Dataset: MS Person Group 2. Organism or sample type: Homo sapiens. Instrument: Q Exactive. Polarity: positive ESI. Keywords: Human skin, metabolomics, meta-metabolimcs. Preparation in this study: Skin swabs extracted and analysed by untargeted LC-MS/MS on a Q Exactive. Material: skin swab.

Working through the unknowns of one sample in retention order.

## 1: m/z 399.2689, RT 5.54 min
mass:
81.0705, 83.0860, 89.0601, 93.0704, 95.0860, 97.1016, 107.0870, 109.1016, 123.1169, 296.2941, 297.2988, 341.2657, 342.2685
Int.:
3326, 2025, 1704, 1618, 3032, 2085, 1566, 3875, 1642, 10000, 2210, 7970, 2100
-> Fragments with one fitting formula: 123.1169 C9H15+, 109.1016 C8H13+, 97.1016 C7H13+, 95.0860 C7H11+, 93.0704 C7H9+, 89.0601 C4H9O2+, 83.0860 C6H11+, 81.0705 C6H9+.

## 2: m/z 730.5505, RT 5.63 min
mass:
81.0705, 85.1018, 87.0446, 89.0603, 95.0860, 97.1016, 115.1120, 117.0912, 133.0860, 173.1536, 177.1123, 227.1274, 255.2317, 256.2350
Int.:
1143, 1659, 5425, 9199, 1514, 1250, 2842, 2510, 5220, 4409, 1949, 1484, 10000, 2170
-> Fragments with one fitting formula: 173.1536 C10H21O2+, 133.0860 C6H13O3+, 117.0912 C6H13O2+, 115.1120 C7H15O+, 97.1016 C7H13+, 95.0860 C7H11+, 89.0603 C4H9O2+, 87.0446 C4H7O2+, 85.1018 C6H13+, 81.0705 C6H9+.

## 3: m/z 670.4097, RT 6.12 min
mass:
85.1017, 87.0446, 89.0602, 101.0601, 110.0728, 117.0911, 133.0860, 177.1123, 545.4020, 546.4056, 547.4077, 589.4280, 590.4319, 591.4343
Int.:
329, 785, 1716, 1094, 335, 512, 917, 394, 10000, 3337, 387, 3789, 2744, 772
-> Tentative formulas, best first: C35H61NO9P+ (score 0.17, explains 92%). Fragments with one fitting formula: 133.0860 C6H13O3+, 117.0911 C6H13O2+, 101.0601 C5H9O2+, 89.0602 C4H9O2+, 87.0446 C4H7O2+.

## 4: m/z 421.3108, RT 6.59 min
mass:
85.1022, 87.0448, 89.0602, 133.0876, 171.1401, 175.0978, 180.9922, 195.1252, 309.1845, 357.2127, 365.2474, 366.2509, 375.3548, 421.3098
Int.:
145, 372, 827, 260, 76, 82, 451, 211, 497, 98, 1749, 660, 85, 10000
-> Losses from the precursor: C4H8 to 365.2474. Fragments with one fitting formula: 89.0602 C4H9O2+, 87.0448 C4H7O2+.

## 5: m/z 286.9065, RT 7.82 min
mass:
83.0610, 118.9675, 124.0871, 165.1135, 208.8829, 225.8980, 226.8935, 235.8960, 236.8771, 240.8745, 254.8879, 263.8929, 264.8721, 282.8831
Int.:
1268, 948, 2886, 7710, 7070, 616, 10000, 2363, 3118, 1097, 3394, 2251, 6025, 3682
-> Fragments with one fitting formula: 83.0610 C4H7N2+.
